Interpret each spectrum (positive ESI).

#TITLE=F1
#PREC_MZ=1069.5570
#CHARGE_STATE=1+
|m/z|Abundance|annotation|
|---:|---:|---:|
|71.0132|5.8|C3H3O2+|
|71.0495|23.3|C4H7O+|
|81.0700|9.2|C6H9+|
|85.0285|68.8|C4H5O2+|
|95.0855|35.8|C7H11+|
|101.0232|19.9|C4H5O3+|
|105.0696|8.1|C8H9+|
|107.0857|8.4|C8H11+|
|109.1012|26.6|C8H13+|
|111.0441|9.1|C6H7O2+|
|121.1015|7.4|C9H13+|
|123.1165|8.6|C9H15+|
|127.0391|52.6|C6H7O3+|
|129.0546|13.2|C6H9O3+|
|135.1165|5.7|C10H15+|
|141.0182|40.0|C6H5O4+|
|145.0494|89.7|C6H9O4+|
|147.0651|5.6|C6H11O4+|
|149.1321|7.2|C11H17+|
|161.1337|7.0||
|163.1481|8.2|C12H19+|
|175.1482|11.5|C13H19+|
|177.1636|20.6|C13H21+|
|179.0580|6.2||
|189.1637|7.7|C14H21+|
|191.1801|12.4|C14H23+|
|201.1637|34.7|C15H21+|
|203.1796|35.4|C15H23+|
|215.1802|6.6|C16H23+|
|217.1590|5.5|C15H21O+|
|217.1948|23.0|C16H25+|
|229.1950|8.1|C17H25+|
|405.3500|19.2|C30H45+|
|423.3618|100.0|C30H47O+|
|424.3665|10.2||
|984.2806|6.6||
[M+H]+ of C54H84O21; probably Soyasaponin bg, CC1=C(O)C(=O)CC(OC2CC(C)(C)CC3C4=CCC5C6(C)CCC(OC7OC(C(=O)O)C(O)C(O)C7OC7OC(CO)C(O)C(O)C7OC7OC(C)C(O)C(O)C7O)C(C)(CO)C6CCC5(C)C4(C)CCC23C)O1 or a near isomer. Retention time: 320 s.
Structure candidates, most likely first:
Soyasaponin bg, CC1=C(O)C(=O)CC(OC2CC(C)(C)CC3C4=CCC5C6(C)CCC(OC7OC(C(=O)O)C(O)C(O)C7OC7OC(CO)C(O)C(O)C7OC7OC(C)C(O)C(O)C7O)C(C)(CO)C6CCC5(C)C4(C)CCC23C)O1 as [M+H]+: 21%
Primulic acid, CC1OC(OC2C(OC3CCC4(C)C(CCC5(C)C4CC=C4C6CC(C)(C)CCC6(CO)C(O)CC45C)C3(C)C)OC(C(=O)O)C(OC3OC(COC4OC(CO)C(O)C(O)C4O)C(O)C(O)C3O)C2O)C(O)C(O)C1O as [M+H-2H2O]+: 3%
something else: 76%

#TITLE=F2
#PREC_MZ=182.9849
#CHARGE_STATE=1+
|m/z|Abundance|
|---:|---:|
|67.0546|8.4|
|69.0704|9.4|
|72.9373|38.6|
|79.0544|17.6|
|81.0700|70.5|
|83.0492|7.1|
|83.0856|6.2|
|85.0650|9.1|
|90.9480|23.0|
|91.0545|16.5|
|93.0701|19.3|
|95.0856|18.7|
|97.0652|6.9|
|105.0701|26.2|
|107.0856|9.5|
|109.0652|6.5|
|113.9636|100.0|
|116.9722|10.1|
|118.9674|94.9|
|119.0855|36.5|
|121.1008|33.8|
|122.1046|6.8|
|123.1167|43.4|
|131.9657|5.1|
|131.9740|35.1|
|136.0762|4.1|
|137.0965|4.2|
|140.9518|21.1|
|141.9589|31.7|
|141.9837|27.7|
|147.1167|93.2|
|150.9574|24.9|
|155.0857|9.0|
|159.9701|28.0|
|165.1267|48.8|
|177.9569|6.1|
Likely inorganic or metal-containing ion. This scan alone may not settle the call. Retention time: 320 s.

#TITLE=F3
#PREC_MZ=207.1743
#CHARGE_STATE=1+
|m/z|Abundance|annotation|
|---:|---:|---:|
|55.0549|5.4|C4H7+|
|67.0545|5.1|C5H7+|
|69.0704|5.0|C5H9+|
|81.0703|12.0|C6H9+|
|84.9598|100.0||
|91.0545|5.9|C7H7+|
|93.0703|11.8|C7H9+|
|95.0855|28.3|C7H11+|
|102.9704|14.0||
|105.0703|14.4|C8H9+|
|107.0858|14.5|C8H11+|
|109.1016|21.6|C8H13+ (C6H10O lost)|
|115.9640|22.0||
|119.0856|26.7|C9H11+ (C5H12O lost)|
|121.1014|10.4|C9H13+ (C5H10O lost)|
|125.9861|24.4||
|133.1012|35.9|C10H13+ (C4H10O lost)|
|133.9750|13.6||
|135.1168|5.3|C10H15+ (C4H8O lost)|
|143.9966|29.0||
|147.0440|4.4||
|147.1166|35.7|C11H15+ (C3H8O lost)|
|149.0604|13.5||
|161.0968|11.2||
|161.1323|44.0|C12H17+ (C2H6O lost)|
|162.0555|16.3||
|164.0470|4.3||
|165.1142|4.1||
|189.1284|6.8||
|189.1637|34.9|C14H21+ (H2O lost)|
|207.1746|36.9|C14H23O+ (precursor)|
The ion is C14H23O+. Retention time: 323 s.

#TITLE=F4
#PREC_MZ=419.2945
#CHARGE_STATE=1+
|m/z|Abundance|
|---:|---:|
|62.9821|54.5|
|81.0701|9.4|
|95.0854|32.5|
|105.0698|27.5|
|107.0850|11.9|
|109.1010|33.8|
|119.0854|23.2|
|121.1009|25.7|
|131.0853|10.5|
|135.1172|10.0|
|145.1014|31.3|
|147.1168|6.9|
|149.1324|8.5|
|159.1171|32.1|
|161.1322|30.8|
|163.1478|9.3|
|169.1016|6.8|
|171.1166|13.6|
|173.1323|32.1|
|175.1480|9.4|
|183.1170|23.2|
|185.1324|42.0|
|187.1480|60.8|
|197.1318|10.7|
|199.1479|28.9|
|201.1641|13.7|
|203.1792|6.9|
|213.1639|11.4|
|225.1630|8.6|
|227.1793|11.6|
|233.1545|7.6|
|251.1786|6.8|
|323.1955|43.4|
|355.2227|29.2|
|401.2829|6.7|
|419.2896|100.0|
Small ions: 173.1323 C13H17+, 171.1166 C13H15+, 169.1016 C13H13+, 163.1478 C12H19+, 161.1322 C12H17+, 159.1171 C12H15+, 149.1324 C11H17+, 147.1168 C11H15+, 145.1014 C11H13+, 135.1172 C10H15+, 131.0853 C10H11+, 121.1009 C9H13+, 119.0854 C9H11+, 109.1010 C8H13+, 107.0850 C8H11+, 105.0698 C8H9+, 95.0854 C7H11+, 81.0701 C6H9+. Retention time: 324 s.

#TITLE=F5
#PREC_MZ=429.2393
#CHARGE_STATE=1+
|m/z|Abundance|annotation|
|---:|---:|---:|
|55.0549|4.8|C4H7+|
|67.0547|5.0|C5H7+|
|69.0702|7.2|C5H9+|
|81.0702|24.3|C6H9+|
|83.0857|5.7|C6H11+|
|93.0701|6.7|C7H9+|
|95.0858|24.9|C7H11+|
|102.0554|6.8||
|105.0699|10.3|C8H9+|
|107.0859|23.8|C8H11+|
|109.1015|20.7|C8H13+|
|119.0858|17.2|C9H11+|
|121.1015|18.8|C9H13+|
|123.1166|5.2|C9H15+|
|133.1015|6.1|C10H13+|
|135.0808|7.4|C9H11O+|
|135.1175|9.3|C10H15+|
|137.1330|5.1|C10H17+|
|145.1016|18.7|C11H13+|
|147.1175|21.4|C11H15+|
|149.1333|4.7|C11H17+|
|157.1018|5.6|C12H13+|
|159.1171|20.6|C12H15+|
|161.1329|9.6|C12H17+|
|163.1491|5.4||
|171.1168|5.0|C13H15+|
|173.1332|9.3|C13H17+|
|175.1483|5.8|C13H19+|
|199.1502|6.1||
|201.1653|6.3||
|213.1643|5.2|C16H21+|
|255.2112|4.9|C19H27+|
|303.2329|7.8|C20H31O2+|
|411.2219|7.3||
|411.3289|22.6||
|429.2384|100.0|C24H38KO4+ (precursor)|
Best ion formula, uncertain: C24H38KO4+. Another ion of the same compound would help confirm this. Retention time: 326 s.

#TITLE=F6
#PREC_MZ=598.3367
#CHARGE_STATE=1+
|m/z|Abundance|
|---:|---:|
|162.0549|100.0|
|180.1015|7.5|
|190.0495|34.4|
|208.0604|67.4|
Candidate ion formulas, none certain: C34H48NO8+ (95% of fragment height). If C34H48NO8+: assigned ions: 208.0604 C10H10NO4+, 190.0495 C10H8NO3+, 180.1015 C10H14NO2+, 162.0549 C9H8NO2+. Retention time: 321 s.

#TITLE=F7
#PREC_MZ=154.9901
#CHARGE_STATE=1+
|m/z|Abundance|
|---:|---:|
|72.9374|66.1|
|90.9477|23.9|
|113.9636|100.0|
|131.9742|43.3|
Likely inorganic or metal-containing ion. Retention time: 324 s.

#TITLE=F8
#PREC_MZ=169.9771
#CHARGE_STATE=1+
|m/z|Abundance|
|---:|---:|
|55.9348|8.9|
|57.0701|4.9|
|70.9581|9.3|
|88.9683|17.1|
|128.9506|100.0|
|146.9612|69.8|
Likely inorganic or metal-containing ion. Retention time: 317 s.

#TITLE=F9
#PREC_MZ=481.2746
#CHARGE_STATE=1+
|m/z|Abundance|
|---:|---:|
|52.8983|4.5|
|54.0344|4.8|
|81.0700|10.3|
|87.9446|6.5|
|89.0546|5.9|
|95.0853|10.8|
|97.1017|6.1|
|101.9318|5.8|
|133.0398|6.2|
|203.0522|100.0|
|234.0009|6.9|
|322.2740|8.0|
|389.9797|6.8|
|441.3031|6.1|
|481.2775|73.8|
Small ions: 97.1017 C7H13+, 95.0853 C7H11+, 81.0700 C6H9+. Retention time: 318 s.

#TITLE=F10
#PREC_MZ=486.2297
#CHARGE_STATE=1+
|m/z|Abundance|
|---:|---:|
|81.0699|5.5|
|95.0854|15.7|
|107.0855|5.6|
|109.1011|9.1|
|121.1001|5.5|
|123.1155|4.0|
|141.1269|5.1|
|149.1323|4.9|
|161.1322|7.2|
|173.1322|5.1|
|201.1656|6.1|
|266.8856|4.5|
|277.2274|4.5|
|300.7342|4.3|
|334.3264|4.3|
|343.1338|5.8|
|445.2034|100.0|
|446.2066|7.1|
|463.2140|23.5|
Small ions: 173.1322 C13H17+, 161.1322 C12H17+, 109.1011 C8H13+, 107.0855 C8H11+, 95.0854 C7H11+, 81.0699 C6H9+. Retention time: 327 s.

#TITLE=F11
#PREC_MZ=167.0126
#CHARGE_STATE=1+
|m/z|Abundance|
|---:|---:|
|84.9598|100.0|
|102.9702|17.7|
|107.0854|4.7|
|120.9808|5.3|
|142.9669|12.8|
Likely inorganic or metal-containing ion. Retention time: 325 s.

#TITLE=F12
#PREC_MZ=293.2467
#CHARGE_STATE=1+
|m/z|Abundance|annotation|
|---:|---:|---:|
|55.0547|14.2|C4H7+|
|67.0545|76.4|C5H7+|
|69.0700|16.8|C5H9+|
|71.0858|11.3|C5H11+|
|79.0543|13.3|C6H7+|
|81.0700|100.0|C6H9+|
|83.0855|13.4|C6H11+|
|93.0700|21.9|C7H9+|
|95.0491|33.3|C6H7O+|
|95.0855|93.8|C7H11+|
|99.0804|12.3|C6H11O+|
|105.0700|15.4|C8H9+|
|107.0855|19.9|C8H11+|
|109.1012|49.2|C8H13+|
|119.0855|21.7|C9H11+|
|121.1013|19.4|C9H13+|
|123.0804|10.0|C8H11O+|
|123.1166|29.9|C9H15+|
|131.0854|15.4|C10H11+|
|133.1010|11.9|C10H13+|
|135.1168|14.2|C10H15+|
|137.0959|9.6|C9H13O+|
|137.1319|14.1|C10H17+|
|145.1010|16.2|C11H13+|
|147.1169|12.6|C11H15+|
|149.0962|19.1|C10H13O+|
|149.1327|12.0|C11H17+|
|151.1117|49.8|C10H15O+|
|159.1166|15.2|C12H15+|
|163.1111|15.6|C11H15O+|
|173.1331|16.5||
|177.1275|14.8|C12H17O+|
|229.0750|11.7||
|243.2111|10.0|C18H27+ (CH6O2 lost)|
|275.1996|21.8||
|293.2474|26.3|C19H33O2+ (precursor)|
A weak lead: FA 18:3 methyl ester, C19H32O2, [M+H]+. Retention time: 319 s.

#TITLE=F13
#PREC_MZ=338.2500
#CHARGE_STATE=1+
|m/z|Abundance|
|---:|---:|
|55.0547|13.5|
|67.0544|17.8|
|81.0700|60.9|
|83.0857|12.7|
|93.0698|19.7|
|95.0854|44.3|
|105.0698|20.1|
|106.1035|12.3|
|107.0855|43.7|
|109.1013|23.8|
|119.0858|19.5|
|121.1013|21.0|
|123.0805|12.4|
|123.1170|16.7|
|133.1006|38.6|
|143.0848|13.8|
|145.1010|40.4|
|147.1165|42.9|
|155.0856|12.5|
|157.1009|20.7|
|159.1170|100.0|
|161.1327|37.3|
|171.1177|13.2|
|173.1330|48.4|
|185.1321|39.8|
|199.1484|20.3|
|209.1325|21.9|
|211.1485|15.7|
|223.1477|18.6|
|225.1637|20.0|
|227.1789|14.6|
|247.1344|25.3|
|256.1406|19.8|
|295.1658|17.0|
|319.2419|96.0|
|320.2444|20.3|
Small ions: 173.1330 C13H17+, 161.1327 C12H17+, 147.1165 C11H15+, 133.1006 C10H13+, 123.1170 C9H15+, 123.0805 C8H11O+, 121.1013 C9H13+, 119.0858 C9H11+, 109.1013 C8H13+, 107.0855 C8H11+, 105.0698 C8H9+, 95.0854 C7H11+, 93.0698 C7H9+, 83.0857 C6H11+, 81.0700 C6H9+, 67.0544 C5H7+, 55.0547 C4H7+. Retention time: 316 s.

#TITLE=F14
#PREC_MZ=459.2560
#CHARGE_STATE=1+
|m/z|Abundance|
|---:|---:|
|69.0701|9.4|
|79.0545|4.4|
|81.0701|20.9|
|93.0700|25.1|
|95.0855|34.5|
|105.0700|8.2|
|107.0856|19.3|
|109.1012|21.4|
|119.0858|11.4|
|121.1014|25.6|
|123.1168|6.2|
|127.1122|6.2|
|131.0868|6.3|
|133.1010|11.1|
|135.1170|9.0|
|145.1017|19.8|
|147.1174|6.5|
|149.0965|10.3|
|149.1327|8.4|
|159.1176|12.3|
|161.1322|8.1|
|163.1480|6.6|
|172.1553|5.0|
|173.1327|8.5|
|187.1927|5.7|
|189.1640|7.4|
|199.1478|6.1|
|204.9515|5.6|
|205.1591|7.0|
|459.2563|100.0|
Small ions: 173.1327 C13H17+, 172.1553 C7H18N5+, 163.1480 C12H19+, 161.1322 C12H17+, 149.1327 C11H17+, 149.0965 C10H13O+, 147.1174 C11H15+, 145.1017 C11H13+, 135.1170 C10H15+, 133.1010 C10H13+, 127.1122 C8H15O+, 123.1168 C9H15+, 121.1014 C9H13+, 119.0858 C9H11+, 109.1012 C8H13+, 107.0856 C8H11+, 105.0700 C8H9+, 95.0855 C7H11+, 93.0700 C7H9+, 81.0701 C6H9+, 79.0545 C6H7+, 69.0701 C5H9+. Candidate ion formulas, none certain: C27H39O4S+ (95% of fragment height); C21H40NaO9+ (95% of fragment height); C19H35N6O7+ (95% of fragment height). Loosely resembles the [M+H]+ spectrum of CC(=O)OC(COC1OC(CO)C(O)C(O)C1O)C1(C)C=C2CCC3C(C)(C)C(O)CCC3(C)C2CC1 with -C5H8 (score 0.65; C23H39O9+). Retention time: 325 s.

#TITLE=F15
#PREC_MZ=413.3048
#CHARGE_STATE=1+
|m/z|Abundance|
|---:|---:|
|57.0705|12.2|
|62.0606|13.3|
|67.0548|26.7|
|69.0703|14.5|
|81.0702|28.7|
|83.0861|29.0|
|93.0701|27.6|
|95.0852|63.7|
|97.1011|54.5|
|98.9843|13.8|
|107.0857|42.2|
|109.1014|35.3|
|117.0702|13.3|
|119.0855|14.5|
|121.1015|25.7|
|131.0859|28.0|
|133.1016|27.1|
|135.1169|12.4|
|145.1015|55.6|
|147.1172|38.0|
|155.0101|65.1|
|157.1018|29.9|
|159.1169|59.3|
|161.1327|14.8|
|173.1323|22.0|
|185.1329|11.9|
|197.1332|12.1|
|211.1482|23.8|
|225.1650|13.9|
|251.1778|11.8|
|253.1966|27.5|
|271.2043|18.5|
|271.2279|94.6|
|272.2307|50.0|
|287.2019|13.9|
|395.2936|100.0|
Precursor loses H2O to 395.2936. Small ions: 173.1323 C13H17+, 161.1327 C12H17+, 159.1169 C12H15+, 147.1172 C11H15+, 145.1015 C11H13+, 135.1169 C10H15+, 133.1016 C10H13+, 131.0859 C10H11+, 121.1015 C9H13+, 119.0855 C9H11+, 117.0702 C9H9+, 109.1014 C8H13+, 107.0857 C8H11+, 97.1011 C7H13+, 95.0852 C7H11+, 93.0701 C7H9+, 83.0861 C6H11+, 81.0702 C6H9+, 69.0703 C5H9+, 67.0548 C5H7+, 62.0606 C2H8NO+. Retention time: 318 s.

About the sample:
Sample origin: Mus musculus
Instrument: Q Exactive
Material: stool
Treatment: BBS (control)
Strain: C57BL/6N
Sleep: sleep deprivation
Method: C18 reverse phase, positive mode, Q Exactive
Latitude and longitude as deposited: 42.06 N, 87.67 W
Extract: methanol-water (1:1)
Time: surgery
Dataset: ONR Primary - Stool
Tags: sleep, GNPS, ONR, Stool, Metabolomics
Accession: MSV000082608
